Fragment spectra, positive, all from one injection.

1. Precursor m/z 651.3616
Strong [over 25%]: 337.178 [C20H26NaO3+] | Weak [up to 25%]: 338.180; 149.096 [C10H13O+]; 95.086 [C7H11+]; 107.086 [C8H11+]; 299.200; 89.060; 180.102; 317.209 [C18H30NaO3+]; 133.101 [C10H13+]; 147.117 [C11H15+]; 251.179 [C19H23+]; 135.117 [C10H15+]; 355.262; 109.101 [C8H13+]; 253.195 [C19H25+]; 261.148; 159.117 [C12H15+]
Tentative composition C40H52NaO6+. A better scan would help confirm this. Estimated probability 0.84. RT = 5.1 min

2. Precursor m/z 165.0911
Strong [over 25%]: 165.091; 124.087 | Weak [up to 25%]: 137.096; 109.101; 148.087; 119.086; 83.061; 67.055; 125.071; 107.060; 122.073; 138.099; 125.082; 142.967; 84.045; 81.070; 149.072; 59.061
Likely formula C10H12O2 ([M+H]+, ion C10H13O2+). RT = 5.1 min

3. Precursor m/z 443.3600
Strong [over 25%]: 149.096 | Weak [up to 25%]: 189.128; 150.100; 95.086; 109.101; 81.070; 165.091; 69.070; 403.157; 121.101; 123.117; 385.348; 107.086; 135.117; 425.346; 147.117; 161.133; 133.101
Tentative formulas, best first: C23H47N4O4+ (88% of fragment height). The first would be C23H46N4O4 as [M+H]+. Assuming C23H47N4O4+: fragment formulas: 189.128 C13H17O+, 165.091 C10H13O2+, 149.096 C10H13O+, 123.117 C9H15+, 121.101 C9H13+, 109.101 C8H13+, 107.086 C8H11+, 95.086 C7H11+, 81.070 C6H9+, 69.070 C5H9+. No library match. RT = 5.1 min

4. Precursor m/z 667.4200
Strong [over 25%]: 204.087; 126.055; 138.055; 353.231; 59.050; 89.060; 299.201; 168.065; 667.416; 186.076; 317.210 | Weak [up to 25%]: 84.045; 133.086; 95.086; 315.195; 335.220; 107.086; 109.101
Fragments with one fitting formula: 126.055 C6H8NO2+, 109.101 C8H13+, 107.086 C8H11+, 95.086 C7H11+, 89.060 C4H9O2+, 84.045 C4H6NO+, 59.050 C3H7O+. Commonly read as 89.060 (polyethylene glycol unit), 84.045 (glutamate or glutamine fragment), though other structures fit. No formula scored well. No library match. RT = 5.1 min

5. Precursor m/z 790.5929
Strong [over 25%]: 59.050 [C3H7O+]; 117.091 [C6H13O2+] | Weak [up to 25%]: 175.133 [C9H19O3+]; 115.076 [C6H11O2+]; 57.034 [C3H5O+]; 233.175 [C12H25O4+]; 180.102; 447.347; 99.081; 101.096; 118.094; 60.053
Likely CC(O)COC(C)COC(C)COC(C)COC(C)COC(C)COC(C)COC(C)COC(C)COC(C)COC(C)COC(C)COC(C)CO (C39H80O14, [M+NH4]+). Class: Organooxygen compounds. Estimated probability 0.77. RT = 5.2 min.
Structure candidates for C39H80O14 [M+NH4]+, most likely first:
  CC(O)COC(C)COC(C)COC(C)COC(C)COC(C)COC(C)COC(C)COC(C)COC(C)COC(C)COC(C)COC(C)CO (77%)
  something else (23%)

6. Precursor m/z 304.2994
Strong [over 25%]: 304.300 [C21H38N+ (precursor)]; 91.054 [C7H7+]; 212.238 [C14H30N+ (C7H8 lost)] | Weak [up to 25%]: 58.066 [C3H8N+]; 180.102; 213.241; 92.058; 149.096; 95.086; 81.070; 109.101; 135.117; 123.117
Tentatively Benzododecinium, CCCCCCCCCCCC[N+](C)(C)Cc1ccccc1 or a related isomer (C21H38N, [M]+). Class: Benzene and substituted derivatives. Estimated probability 0.65. RT = 5.2 min.
Structure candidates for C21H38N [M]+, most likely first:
  Benzododecinium, CCCCCCCCCCCC[N+](C)(C)Cc1ccccc1 (65%)
  something else (35%)

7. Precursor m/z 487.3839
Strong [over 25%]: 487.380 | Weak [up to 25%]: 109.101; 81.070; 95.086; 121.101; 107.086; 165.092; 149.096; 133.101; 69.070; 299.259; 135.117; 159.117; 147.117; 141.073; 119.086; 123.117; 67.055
Fragments with one fitting formula: 165.092 C10H13O2+, 159.117 C12H15+, 149.096 C10H13O+, 147.117 C11H15+, 135.117 C10H15+, 133.101 C10H13+, 123.117 C9H15+, 121.101 C9H13+, 119.086 C9H11+, 109.101 C8H13+, 107.086 C8H11+, 95.086 C7H11+, 81.070 C6H9+, 69.070 C5H9+, 67.055 C5H7+. No formula scored well. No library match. RT = 5.2 min

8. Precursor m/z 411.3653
Strong [over 25%]: 189.128 [C13H17O+]; 149.096 [C10H13O+]; 175.112 [C12H15O+] | Weak [up to 25%]: 203.144 [C14H19O+]; 411.367 [C29H47O+ (precursor)]; 190.131; 95.086 [C7H11+]; 109.101 [C8H13+]; 81.070 [C6H9+]; 69.070 [C5H9+]; 84.081; 83.086 [C6H11+]; 150.100; 161.132 [C12H17+]; 133.101 [C10H13+]; 147.117 [C11H15+]; 137.133 [C10H17+]; 121.101 [C9H13+]
Tentatively CC(C)=CCCC(C)CCCC(C)=CCCC1(C)CCc2cc(C)c(C)c(C)c2O1 or a related isomer (C29H46O, [M+H]+). Class: Prenol lipids. Estimated probability 0.51. RT = 5.2 min.
Structure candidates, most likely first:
  CC(C)=CCCC(C)CCCC(C)=CCCC1(C)CCc2cc(C)c(C)c(C)c2O1 as [M+H]+ (9%)
  CC(C)=CCCC(C)CCCC(C)CCCC1(C)CCc2c(C)c(O)c(C)c(C)c2O1 as [M+H-H2O]+ (6%)
  CC(C)=CCCC(C)CCCC(C)=CCCC1(C)CCc2c(C)cc(C)c(C)c2O1 as [M+H]+ (in silico) (3%)
  something else (82%)

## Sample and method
Organism: Rattus norvegicus
Mass spectrometer: Q Exactive
Material: feces
Study: ONR RatStudy
Tags: Sleep Deprivation
